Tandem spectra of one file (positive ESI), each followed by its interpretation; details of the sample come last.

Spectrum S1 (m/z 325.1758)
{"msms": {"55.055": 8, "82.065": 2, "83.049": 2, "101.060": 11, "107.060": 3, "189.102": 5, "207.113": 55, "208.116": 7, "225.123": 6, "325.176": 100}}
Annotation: Ion formula probably C16H25N2O5+. This scan alone may not settle the call. (p = 0.82). Observed at 2.0 min.
Peaks:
  325.176 C16H25N2O5+ (precursor)
  225.123 C11H17N2O3+
  207.113 C11H15N2O2+
  189.102 C11H13N2O+
  107.060 C6H7N2+
  101.060 C5H9O2+
  83.049 C5H7O+
  55.055 C4H7+

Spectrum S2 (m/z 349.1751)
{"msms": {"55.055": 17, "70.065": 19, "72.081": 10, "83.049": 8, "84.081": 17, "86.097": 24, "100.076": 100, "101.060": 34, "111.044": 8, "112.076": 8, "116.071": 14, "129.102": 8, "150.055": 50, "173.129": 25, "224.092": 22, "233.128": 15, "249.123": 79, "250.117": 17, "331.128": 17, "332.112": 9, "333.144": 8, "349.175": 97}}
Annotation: Ion formula probably C18H25N2O5+. This scan alone may not settle the call. (p = 0.78). Observed at 2.0 min.
Peaks:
  349.175 C18H25N2O5+ (precursor)
  333.144 C17H21N2O5+ loss of CH4
  249.123 C13H17N2O3+
  233.128 C13H17N2O2+
  224.092 C11H14NO4+
  173.129 C8H17N2O2+
  150.055 C8H8NO2+
  129.102 C6H13N2O+
  116.071 C5H10NO2+
  112.076 C6H10NO+
  111.044 C6H7O2+
  101.060 C5H9O2+
  100.076 C5H10NO+
  86.097 C5H12N+
  84.081 C5H10N+
  83.049 C5H7O+
  72.081 C4H10N+
  70.065 C4H8N+
  55.055 C4H7+

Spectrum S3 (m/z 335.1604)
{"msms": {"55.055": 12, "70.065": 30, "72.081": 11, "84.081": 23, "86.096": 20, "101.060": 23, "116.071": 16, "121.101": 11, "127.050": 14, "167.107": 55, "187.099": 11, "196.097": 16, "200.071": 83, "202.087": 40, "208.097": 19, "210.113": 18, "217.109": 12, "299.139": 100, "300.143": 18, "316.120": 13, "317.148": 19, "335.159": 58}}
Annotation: Ion formula probably C17H23N2O5+. (p = 0.82). Observed at 2.1 min.
Peaks:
  335.159 C17H23N2O5+ (precursor)
  299.139 C17H19N2O3+ loss of 2 H2O
  210.113 C11H16NO3+
  208.097 C11H14NO3+
  202.087 C12H12NO2+
  200.071 C12H10NO2+
  196.097 C10H14NO3+
  187.099 C12H13NO+•
  167.107 C10H15O2+
  127.050 C5H7N2O2+
  121.101 C9H13+
  116.071 C5H10NO2+
  101.060 C5H9O2+
  86.096 C5H12N+
  84.081 C5H10N+
  72.081 C4H10N+
  70.065 C4H8N+
  55.055 C4H7+

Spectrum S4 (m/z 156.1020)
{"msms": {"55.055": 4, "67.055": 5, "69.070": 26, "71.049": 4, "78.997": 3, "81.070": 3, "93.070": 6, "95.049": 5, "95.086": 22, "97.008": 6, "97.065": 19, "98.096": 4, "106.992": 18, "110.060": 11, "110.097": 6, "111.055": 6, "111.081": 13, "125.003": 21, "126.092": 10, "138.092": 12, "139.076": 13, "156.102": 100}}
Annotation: Likely formula C8H13NO2 ([M+H]+, ion C8H14NO2+). (p = 0.79). Observed at 2.2 min.
Peaks:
  156.102 C8H14NO2+ (precursor)
  139.076 C8H11O2+ loss of NH3
  138.092 C8H12NO+ loss of H2O
  126.092 C7H12NO+ loss of CH2O
  111.081 C7H11O+ loss of CH3NO
  110.097 C7H12N+ loss of CH2O2
  110.060 C6H8NO+ loss of C2H6O
  98.096 C6H12N+ loss of C2H2O2
  97.065 C6H9O+ loss of C2H5NO
  95.086 C7H11+ loss of CH3NO2
  95.049 C6H7O+ loss of C2H7NO
  93.070 C7H9+ loss of CH5NO2
  81.070 C6H9+ loss of C2H5NO2
  71.049 C4H7O+ loss of C4H7NO
  69.070 C5H9+ loss of C3H5NO2
  67.055 C5H7+ loss of C3H7NO2
  55.055 C4H7+

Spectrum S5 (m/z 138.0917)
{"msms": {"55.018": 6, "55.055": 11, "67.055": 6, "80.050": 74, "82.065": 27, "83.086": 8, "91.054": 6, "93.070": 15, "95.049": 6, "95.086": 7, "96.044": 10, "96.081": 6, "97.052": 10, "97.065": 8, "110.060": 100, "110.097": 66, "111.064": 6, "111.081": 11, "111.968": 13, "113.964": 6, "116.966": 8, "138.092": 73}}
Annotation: Ion formula probably C8H12NO+. (p = 0.85). Observed at 2.3 min.
Peaks:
  138.092 C8H12NO+ (precursor)
  111.081 C7H11O+ loss of HCN
  110.097 C7H12N+ loss of CO
  110.060 C6H8NO+ loss of C2H4
  97.065 C6H9O+ loss of C2H3N
  96.081 C6H10N+ loss of C2H2O
  96.044 C5H6NO+ loss of C3H6
  95.086 C7H11+ loss of HNCO
  95.049 C6H7O+ loss of C2H5N
  93.070 C7H9+ loss of CH3NO
  91.054 C7H7+ loss of CH5NO
  83.086 C6H11+ loss of C2HNO
  82.065 C5H8N+ loss of C3H4O
  80.050 C5H6N+ loss of C3H6O
  67.055 C5H7+ loss of C3H5NO
  55.055 C4H7+ loss of C4H5NO
  55.018 C3H3O+ loss of C5H9N

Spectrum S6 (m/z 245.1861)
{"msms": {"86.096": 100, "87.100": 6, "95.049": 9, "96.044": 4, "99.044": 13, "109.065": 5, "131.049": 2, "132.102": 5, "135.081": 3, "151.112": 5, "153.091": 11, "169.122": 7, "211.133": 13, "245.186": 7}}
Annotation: Tentatively Leucylleucine, CC(C)CC(N)C(=O)NC(CC(C)C)C(=O)O or a related isomer (C12H24N2O3, [M+H]+). Class: Carboxylic acids and derivatives. (p = 0.63). Observed at 2.3 min.
Peaks:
  245.186 C12H25N2O3+ (precursor)
  169.122 C10H17O2+ loss of C2H8N2O
  153.091 C9H13O2+ loss of C3H12N2O
  151.112 C10H15O+ loss of C2H10N2O2
  132.102 C6H14NO2+
  109.065 C7H9O+
  99.044 C5H7O2+
  95.049 C6H7O+
  86.096 C5H12N+
Possible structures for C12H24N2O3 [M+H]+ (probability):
  H-Leu-Ile-OH, CCC(C)C(NC(=O)C(N)CC(C)C)C(=O)O, p=0.06
  Leucylleucine, CC(C)CC(N)C(=O)NC(CC(C)C)C(=O)O, p=0.05
  none of these, p=0.89

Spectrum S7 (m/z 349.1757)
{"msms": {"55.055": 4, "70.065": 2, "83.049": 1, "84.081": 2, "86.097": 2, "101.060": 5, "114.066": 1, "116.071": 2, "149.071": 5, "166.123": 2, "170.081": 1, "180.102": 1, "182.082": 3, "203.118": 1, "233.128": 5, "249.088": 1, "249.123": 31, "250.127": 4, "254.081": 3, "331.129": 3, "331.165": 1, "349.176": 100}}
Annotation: Ion formula probably C18H25N2O5+. This scan alone may not settle the call. (p = 0.76). Observed at 2.4 min.
Peaks:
  349.176 C18H25N2O5+ (precursor)
  254.081 C15H12NO3+ loss of C3H13NO2
  249.123 C13H17N2O3+
  233.128 C13H17N2O2+
  182.082 C9H12NO3+
  166.123 C10H16NO+
  149.071 C8H9N2O+
  116.071 C5H10NO2+
  101.060 C5H9O2+
  86.097 C5H12N+
  84.081 C5H10N+
  70.065 C4H8N+
  55.055 C4H7+

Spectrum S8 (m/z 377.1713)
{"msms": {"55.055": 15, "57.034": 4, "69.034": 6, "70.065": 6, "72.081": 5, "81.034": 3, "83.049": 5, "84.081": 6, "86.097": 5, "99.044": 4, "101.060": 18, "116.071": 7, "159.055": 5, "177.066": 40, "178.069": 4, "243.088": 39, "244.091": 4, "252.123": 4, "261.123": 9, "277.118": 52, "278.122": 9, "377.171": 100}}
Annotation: Ion formula probably C19H25N2O6+. Another ion of the same compound would help confirm this. (p = 0.56). Observed at 2.4 min.
Peaks:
  377.171 C19H25N2O6+ (precursor)
  277.118 C14H17N2O4+
  261.123 C14H17N2O3+
  252.123 C13H18NO4+
  243.088 C11H15O6+
  177.066 C9H9N2O2+
  159.055 C9H7N2O+
  116.071 C5H10NO2+
  101.060 C5H9O2+
  99.044 C5H7O2+
  86.097 C5H12N+
  84.081 C5H10N+
  83.049 C5H7O+
  81.034 C5H5O+
  72.081 C4H10N+
  70.065 C4H8N+
  69.034 C4H5O+
  57.034 C3H5O+
  55.055 C4H7+

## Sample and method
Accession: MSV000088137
